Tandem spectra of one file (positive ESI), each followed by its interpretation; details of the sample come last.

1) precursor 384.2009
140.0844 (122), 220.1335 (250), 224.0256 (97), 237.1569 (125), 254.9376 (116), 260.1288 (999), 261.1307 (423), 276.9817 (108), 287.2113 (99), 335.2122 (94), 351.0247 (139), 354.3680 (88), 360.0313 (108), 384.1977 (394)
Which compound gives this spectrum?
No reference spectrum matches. No confident formula. Eluted at 3.0 min.

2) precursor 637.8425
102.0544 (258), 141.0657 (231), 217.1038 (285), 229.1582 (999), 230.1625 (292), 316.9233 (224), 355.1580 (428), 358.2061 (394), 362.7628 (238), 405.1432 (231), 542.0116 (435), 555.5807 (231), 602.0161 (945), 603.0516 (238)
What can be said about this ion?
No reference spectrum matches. No confident formula. Small ions: 141.0657 C6H9N2O2+, 102.0544 C4H8NO2+. Eluted at 3.5 min.

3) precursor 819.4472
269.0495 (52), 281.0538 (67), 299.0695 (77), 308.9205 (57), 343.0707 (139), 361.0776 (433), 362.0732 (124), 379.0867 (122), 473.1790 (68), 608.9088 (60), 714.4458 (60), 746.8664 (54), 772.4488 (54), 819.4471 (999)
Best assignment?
Ion C42H68NaO14+, likely [M+Na]+ of C42H68O14; structure open. A better scan would help confirm this. Eluted at 4.7 min.
Structure candidates for C42H68O14 [M+Na]+, most likely first: Soyasaponin III, CC1(C)CC(O)C2(C)CCC3(C)C(=CCC4C5(C)CCC(OC6OC(C(=O)O)C(O)C(O)C6OC6OC(CO)C(O)C(O)C6O)C(C)(CO)C5CCC43C)C2C1 (0.31); CC1(C)CC2C3=CCC4C5(C)CCC(OC6OC(C(=O)O)C(O)C(O)C6OC6OC(CO)C(O)C(O)C6O)C(C)(CO)C5CCC4(C)C3(C)CCC2(C)CC1O (0.06); CC1(C)CCC2(CO)C(O)CC3(C)C(=CCC4C5(C)CCC(OC6OC(C(=O)O)C(O)C(O)C6OC6OC(CO)C(O)C(O)C6O)C(C)(C)C5CCC43C)C2C1 (0.06); CC1(C)CCC2(C(=O)O)CCC3(C)C(CCC4C5(C)CCCC(C)(OC6OC(C(=O)O)C(O)C(O)C6OC6OC(CO)C(O)C(O)C6O)C5CCC43C)C2(C)C1 (0.03); other (0.54)
Peak formulas, by exact mass: 819.4471: C42H68NaO14+ precursor; 473.1790: C23H30NaO9+; 379.0867: C14H19O12+; 361.0776: C14H17O11+; 269.0495: C8H13O10+

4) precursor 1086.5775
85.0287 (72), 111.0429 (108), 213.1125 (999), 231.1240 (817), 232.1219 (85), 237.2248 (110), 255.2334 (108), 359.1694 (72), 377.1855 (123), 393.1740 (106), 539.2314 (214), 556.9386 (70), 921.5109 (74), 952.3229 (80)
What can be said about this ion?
Best ion formula, uncertain: C51H89O24+. What was isolated is the M+1 isotope of that ion. Eluted at 6.3 min.

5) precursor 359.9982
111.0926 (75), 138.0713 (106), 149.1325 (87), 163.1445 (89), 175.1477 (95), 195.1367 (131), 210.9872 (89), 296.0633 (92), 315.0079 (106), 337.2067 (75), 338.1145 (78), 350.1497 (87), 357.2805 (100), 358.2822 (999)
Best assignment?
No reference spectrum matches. No confident formula. Small ions: 149.1325 C11H17+. Eluted at 4.5 min.

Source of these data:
Organism: Homo sapiens
MS platform: impact
Run details: method: C18 reverse phase, ESI positive, Maxis Impact HD; clinical group: healthy; extract: ethanol-water (9:1); material: feces; time: day 24
Study: Malawi Legume Study
Accession: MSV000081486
